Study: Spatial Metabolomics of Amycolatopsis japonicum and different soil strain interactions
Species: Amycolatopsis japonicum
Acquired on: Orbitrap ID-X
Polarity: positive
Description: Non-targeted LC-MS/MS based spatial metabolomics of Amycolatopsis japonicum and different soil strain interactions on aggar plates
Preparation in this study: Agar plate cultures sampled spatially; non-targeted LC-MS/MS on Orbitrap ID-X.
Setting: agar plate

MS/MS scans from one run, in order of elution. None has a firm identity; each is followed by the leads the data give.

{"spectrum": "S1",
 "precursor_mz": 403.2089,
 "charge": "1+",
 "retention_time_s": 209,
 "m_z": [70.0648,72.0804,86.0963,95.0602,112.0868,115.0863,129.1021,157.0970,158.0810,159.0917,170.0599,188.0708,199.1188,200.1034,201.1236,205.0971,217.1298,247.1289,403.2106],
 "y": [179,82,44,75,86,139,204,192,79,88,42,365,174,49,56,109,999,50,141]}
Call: Tentative composition C19H27N6O4+. This scan alone may not settle the call. Estimated probability 0.68.
Fragment ions: 403.2106 C19H27N6O4+ (precursor) | 217.1298 C8H17N4O3+ | 205.0971 C11H13N2O2+ | 200.1034 C8H14N3O3+ | 199.1188 C8H15N4O2+ | 188.0708 C11H10NO2+ | 170.0599 C11H8NO+ | 159.0917 C10H11N2+ | 158.0810 C7H12NO3+ | 157.0970 C7H13N2O2+ | 129.1021 C6H13N2O+ | 115.0863 C5H11N2O+ | 112.0868 C5H10N3+ | 95.0602 C5H7N2+ | 86.0963 C5H12N+ | 72.0804 C4H10N+ | 70.0648 C4H8N+

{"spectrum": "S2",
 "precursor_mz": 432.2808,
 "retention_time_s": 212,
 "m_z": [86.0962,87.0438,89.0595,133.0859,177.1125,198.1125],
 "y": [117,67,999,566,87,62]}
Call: Likely Nonaethylene glycol, OCCOCCOCCOCCOCCOCCOCCOCCOCCO (C18H38O10, [M+NH4]+). Estimated probability 0.86.
Fragment ions: 198.1125 C10H16NO3+ | 177.1125 C8H17O4+ from *CCOCCOCCOCCO | 133.0859 C6H13O3+ from *CCOCCOCCO | 89.0595 C4H9O2+ from *CCOCCO | 87.0438 C4H7O2+
Candidates for C18H38O10 [M+NH4]+, with the chance of each: Nonaethylene glycol, OCCOCCOCCOCCOCCOCCOCCOCCOCCO 86% | none of these 14%

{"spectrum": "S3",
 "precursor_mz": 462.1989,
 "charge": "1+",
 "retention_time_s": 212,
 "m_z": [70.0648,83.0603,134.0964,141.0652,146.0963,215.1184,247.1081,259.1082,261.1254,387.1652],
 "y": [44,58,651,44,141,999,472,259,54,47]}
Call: Small ions: 146.0963 C10H12N+, 134.0964 C9H12N+, 83.0603 C4H7N2+. Candidate ion formulas, none certain: C21H28N5O7+ (100% of fragment height). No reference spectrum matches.

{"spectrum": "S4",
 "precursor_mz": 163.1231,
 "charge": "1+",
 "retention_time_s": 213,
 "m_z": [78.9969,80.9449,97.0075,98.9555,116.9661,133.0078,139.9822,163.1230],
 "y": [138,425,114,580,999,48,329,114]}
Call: Tentative composition C10H15N2+. May be an in-source fragment. Much of the strong signal is not assigned to this ion.

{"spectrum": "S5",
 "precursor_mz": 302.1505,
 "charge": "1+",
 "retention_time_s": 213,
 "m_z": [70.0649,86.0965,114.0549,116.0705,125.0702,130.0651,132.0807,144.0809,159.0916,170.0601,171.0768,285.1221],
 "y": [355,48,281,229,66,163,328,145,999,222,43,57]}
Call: [M+H]+ of C16H19N3O3; probably trp-pro, NC(Cc1c[nH]c2ccccc12)C(=O)N1CCCC1C(=O)O or a near isomer. Estimated probability 0.82.
Fragment ions: 285.1221 C16H17N2O3+ (loss of NH3) | 171.0768 C7H11N2O3+ | 170.0601 C11H8NO+ | 159.0916 C10H11N2+ | 144.0809 C10H10N+ | 132.0807 C9H10N+ | 130.0651 C9H8N+ | 125.0702 C6H9N2O+ | 116.0705 C5H10NO2+ | 114.0549 C5H8NO2+ | 86.0965 C5H12N+ | 70.0649 C4H8N+
Candidates for C16H19N3O3 [M+H]+, with the chance of each: trp-pro, NC(Cc1c[nH]c2ccccc12)C(=O)N1CCCC1C(=O)O 82% | none of these 18%

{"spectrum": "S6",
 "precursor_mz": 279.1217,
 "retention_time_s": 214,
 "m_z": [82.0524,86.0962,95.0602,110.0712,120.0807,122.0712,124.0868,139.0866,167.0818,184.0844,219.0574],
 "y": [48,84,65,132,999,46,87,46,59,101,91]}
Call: Small ions: 124.0868 C6H10N3+, 120.0807 C8H10N+, 110.0712 C5H8N3+, 95.0602 C5H7N2+, 86.0962 C5H12N+. Possible markers: 120.0807 (phenylalanine immonium). Formula: undetermined. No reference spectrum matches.

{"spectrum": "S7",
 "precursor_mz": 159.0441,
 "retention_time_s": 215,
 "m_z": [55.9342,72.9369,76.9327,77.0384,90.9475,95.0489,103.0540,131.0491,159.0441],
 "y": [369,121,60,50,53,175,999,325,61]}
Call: Ion C10H7O2+, likely [M+H]+ of C10H6O2; structure open. Estimated probability 0.75.
Fragment ions: 159.0441 C10H7O2+ (precursor) | 131.0491 C9H7O+ (loss of CO) | 103.0540 C8H7+ (loss of C2O2) | 77.0384 C6H5+ (loss of C4H2O2)
Candidates for C10H6O2 [M+H]+, with the chance of each: 1,2-Naphthoquinone, O=C1C=Cc2ccccc2C1=O 21% | 1,4-Naphthoquinone, O=C1C=CC(=O)c2ccccc21 18% | azulene-1,8-dione, O=C1C=Cc2ccccc(=O)c21 8% | azulene-1,7-dione, O=C1C=Cc2cccc(=O)cc21 6% | azulene-1,5-dione, O=C1C=Cc2cc(=O)cccc21 5% | none of these 42%

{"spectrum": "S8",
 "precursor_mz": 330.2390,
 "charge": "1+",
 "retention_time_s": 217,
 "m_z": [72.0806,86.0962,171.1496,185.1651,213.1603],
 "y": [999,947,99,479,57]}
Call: Ion C16H32N3O4+, likely [M+H]+ of C16H31N3O4; structure open. Estimated probability 0.98.
Fragment ions: 213.1603 C11H21N2O2+ | 185.1651 C10H21N2O+ | 171.1496 C9H19N2O+ | 86.0962 C5H12N+ | 72.0806 C4H10N+
Candidates for C16H31N3O4 [M+H]+, with the chance of each: Leu-Val-Val, CC(C)CC(N)C(=O)NC(C(=O)NC(C(=O)O)C(C)C)C(C)C 11% | Ile-Val-Val, CCC(C)C(N)C(=O)NC(C(=O)NC(C(=O)O)C(C)C)C(C)C 5% | Val-Ile-Val, CCC(C)C(NC(=O)C(N)C(C)C)C(=O)NC(C(=O)O)C(C)C 5% | Val-Leu-Val, CC(C)CC(NC(=O)C(N)C(C)C)C(=O)NC(C(=O)O)C(C)C 3% | none of these 76%

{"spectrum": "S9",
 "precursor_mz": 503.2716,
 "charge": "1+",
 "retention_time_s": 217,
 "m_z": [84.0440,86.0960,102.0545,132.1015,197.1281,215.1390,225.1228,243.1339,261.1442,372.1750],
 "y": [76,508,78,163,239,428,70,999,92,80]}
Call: Tentatively CC(C)CC(N)C(=O)NC(CCC(=O)O)C(=O)NC(CCC(=O)O)C(=O)NC(CC(C)C)C(=O)O or a related isomer (C22H38N4O9, [M+H]+). Estimated probability 0.52.
Fragment ions: 372.1750 C16H26N3O7+ | 261.1442 C11H21N2O5+ | 243.1339 C11H19N2O4+ | 225.1228 C11H17N2O3+ | 215.1390 C10H19N2O3+ | 197.1281 C10H17N2O2+ | 132.1015 C6H14NO2+ | 102.0545 C4H8NO2+ | 86.0960 C5H12N+ | 84.0440 C4H6NO+
Candidates for C22H38N4O9 [M+H]+, with the chance of each: CC(C)CC(N)C(=O)NC(CCC(=O)O)C(=O)NC(CCC(=O)O)C(=O)NC(CC(C)C)C(=O)O 28% | none of these 72%

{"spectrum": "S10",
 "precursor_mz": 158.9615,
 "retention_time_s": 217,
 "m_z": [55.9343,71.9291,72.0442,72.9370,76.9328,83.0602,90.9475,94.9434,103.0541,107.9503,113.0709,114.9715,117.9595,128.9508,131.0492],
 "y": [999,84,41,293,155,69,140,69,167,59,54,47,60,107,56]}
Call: Likely inorganic or metal-containing ion. Estimated probability 0.80.

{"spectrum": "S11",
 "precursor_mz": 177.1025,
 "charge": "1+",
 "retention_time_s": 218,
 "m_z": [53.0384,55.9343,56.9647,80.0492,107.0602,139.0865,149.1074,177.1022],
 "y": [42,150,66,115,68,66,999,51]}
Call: Tentative composition C10H13N2O+. Estimated probability 0.73.
Fragment ions: 177.1022 C10H13N2O+ (precursor) | 149.1074 C9H13N2+ (loss of CO) | 139.0865 C7H11N2O+ (loss of C3H2) | 107.0602 C6H7N2+ (loss of C4H6O) | 80.0492 C5H6N+ (loss of C5H7NO) | 53.0384 C4H5+

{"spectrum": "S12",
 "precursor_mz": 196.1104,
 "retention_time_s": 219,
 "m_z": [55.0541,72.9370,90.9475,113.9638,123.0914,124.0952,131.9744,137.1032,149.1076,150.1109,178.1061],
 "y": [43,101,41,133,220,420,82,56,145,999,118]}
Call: Formula: undetermined. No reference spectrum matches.

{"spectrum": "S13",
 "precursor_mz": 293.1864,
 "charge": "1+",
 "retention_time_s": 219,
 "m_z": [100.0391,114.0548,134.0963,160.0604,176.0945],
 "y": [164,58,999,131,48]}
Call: Tentative composition C16H25N2O3+. Estimated probability 0.58.
Fragment ions: 134.0963 C9H12N+ | 114.0548 C5H8NO2+ | 100.0391 C4H6NO2+

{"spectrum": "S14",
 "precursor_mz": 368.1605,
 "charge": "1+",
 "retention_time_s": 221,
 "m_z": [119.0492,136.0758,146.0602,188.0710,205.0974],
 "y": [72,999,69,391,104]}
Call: [M+H]+ of C20H21N3O4; probably YW dipeptide, NC(Cc1ccc(O)cc1)C(=O)NC(Cc1c[nH]c2ccccc12)C(=O)O or a near isomer. Estimated probability 0.75.
Fragment ions: 205.0974 C11H13N2O2+ | 188.0710 C11H10NO2+ | 146.0602 C9H8NO+ | 136.0758 C8H10NO+ | 119.0492 C8H7O+
Candidates for C20H21N3O4 [M+H]+, with the chance of each: YW dipeptide, NC(Cc1ccc(O)cc1)C(=O)NC(Cc1c[nH]c2ccccc12)C(=O)O 75% | none of these 25%

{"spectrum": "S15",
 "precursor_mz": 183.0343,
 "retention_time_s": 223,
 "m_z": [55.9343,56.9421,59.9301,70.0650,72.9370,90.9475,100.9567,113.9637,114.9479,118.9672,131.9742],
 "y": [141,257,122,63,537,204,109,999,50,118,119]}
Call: Likely inorganic or metal-containing ion. Estimated probability 0.80.

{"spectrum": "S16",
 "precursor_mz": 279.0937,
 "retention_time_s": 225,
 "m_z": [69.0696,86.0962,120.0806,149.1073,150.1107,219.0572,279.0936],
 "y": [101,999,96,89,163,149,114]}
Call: Candidate ion formulas, none certain: C8H15N4O7+ (72% of fragment height). If right, neutral C8H14N4O7, [M+H]+. Assuming C8H15N4O7+: peaks explained: 86.0962 C5H12N+, 69.0696 C5H9+. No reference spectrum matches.

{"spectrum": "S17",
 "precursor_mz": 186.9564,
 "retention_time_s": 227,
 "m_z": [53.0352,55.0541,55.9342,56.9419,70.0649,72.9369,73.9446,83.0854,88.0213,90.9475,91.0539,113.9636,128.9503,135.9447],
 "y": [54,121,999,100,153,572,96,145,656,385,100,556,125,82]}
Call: Likely inorganic or metal-containing ion. Estimated probability 0.80.

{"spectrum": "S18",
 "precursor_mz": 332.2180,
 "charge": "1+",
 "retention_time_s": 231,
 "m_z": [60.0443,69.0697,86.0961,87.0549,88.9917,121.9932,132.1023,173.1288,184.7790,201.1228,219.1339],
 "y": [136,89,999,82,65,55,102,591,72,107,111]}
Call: Tentatively Leu-Ser-Ile, CCC(C)C(NC(=O)C(CO)NC(=O)C(N)CC(C)C)C(=O)O or a related isomer (C15H29N3O5, [M+H]+). Estimated probability 0.51.
Fragment ions: 219.1339 C9H19N2O4+ | 201.1228 C9H17N2O3+ | 173.1288 C8H17N2O2+ | 132.1023 C6H14NO2+ | 87.0549 C3H7N2O+ | 86.0961 C5H12N+ | 69.0697 C5H9+ | 60.0443 C2H6NO+
Candidates for C15H29N3O5 [M+H]+, with the chance of each: Ile-Ser-Ile, CCC(C)C(N)C(=O)NC(CO)C(=O)NC(C(=O)O)C(C)CC 11% | Leu-Ser-Leu, CC(C)CC(N)C(=O)NC(CO)C(=O)NC(CC(C)C)C(=O)O 6% | Ile-Ser-Leu, CCC(C)C(N)C(=O)NC(CO)C(=O)NC(CC(C)C)C(=O)O 4% | Leu-Ser-Ile, CCC(C)C(NC(=O)C(CO)NC(=O)C(N)CC(C)C)C(=O)O 4% | none of these 75%

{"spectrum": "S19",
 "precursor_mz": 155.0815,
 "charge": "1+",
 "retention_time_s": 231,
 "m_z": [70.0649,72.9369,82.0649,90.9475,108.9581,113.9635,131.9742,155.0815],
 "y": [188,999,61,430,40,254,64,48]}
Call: Tentative composition C7H11N2O2+. Much of the strong signal is not assigned to this ion.

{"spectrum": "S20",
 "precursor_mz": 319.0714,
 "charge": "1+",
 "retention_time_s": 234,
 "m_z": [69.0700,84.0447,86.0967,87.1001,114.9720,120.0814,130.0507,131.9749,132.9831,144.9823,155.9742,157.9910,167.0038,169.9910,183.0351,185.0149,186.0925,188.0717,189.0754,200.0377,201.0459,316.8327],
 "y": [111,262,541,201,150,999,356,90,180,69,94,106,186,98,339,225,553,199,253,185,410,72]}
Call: Small ions: 86.0967 C5H12N+, 84.0447 C4H6NO+, 69.0700 C5H9+. Possible markers: 86.0967 (leucine or isoleucine immonium), 84.0447 (glutamate or glutamine fragment). Formula: undetermined. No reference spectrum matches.

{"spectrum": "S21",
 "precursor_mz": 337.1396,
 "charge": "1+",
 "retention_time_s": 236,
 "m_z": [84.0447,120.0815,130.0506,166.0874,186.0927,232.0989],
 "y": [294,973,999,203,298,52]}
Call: Tentative composition C16H21N2O6+. This ion alone may not settle the call. Estimated probability 0.68.
Fragment ions: 130.0506 C5H8NO3+ | 120.0815 C8H10N+ | 84.0447 C4H6NO+

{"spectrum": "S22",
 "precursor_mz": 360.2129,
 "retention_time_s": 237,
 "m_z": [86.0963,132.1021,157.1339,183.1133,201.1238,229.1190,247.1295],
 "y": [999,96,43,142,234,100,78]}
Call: Tentatively Leu-Asp-Ile, CCC(C)C(NC(=O)C(CC(=O)O)NC(=O)C(N)CC(C)C)C(=O)O or a related isomer (C16H29N3O6, [M+H]+). Estimated probability 0.51.
Fragment ions: 247.1295 C10H19N2O5+ | 229.1190 C10H17N2O4+ | 201.1238 C9H17N2O3+ | 183.1133 C9H15N2O2+ | 157.1339 C8H17N2O+ | 132.1021 C6H14NO2+ | 86.0963 C5H12N+
Candidates for C16H29N3O6 [M+H]+, with the chance of each: Ile-Asp-Ile, CCC(C)C(N)C(=O)NC(CC(=O)O)C(=O)NC(C(=O)O)C(C)CC 13% | Leu-Asp-Ile, CCC(C)C(NC(=O)C(CC(=O)O)NC(=O)C(N)CC(C)C)C(=O)O 8% | Ile-Asp-Leu, CCC(C)C(N)C(=O)NC(CC(=O)O)C(=O)NC(CC(C)C)C(=O)O 6% | Leu-Asp-Leu, CC(C)CC(N)C(=O)NC(CC(=O)O)C(=O)NC(CC(C)C)C(=O)O 6% | none of these 67%
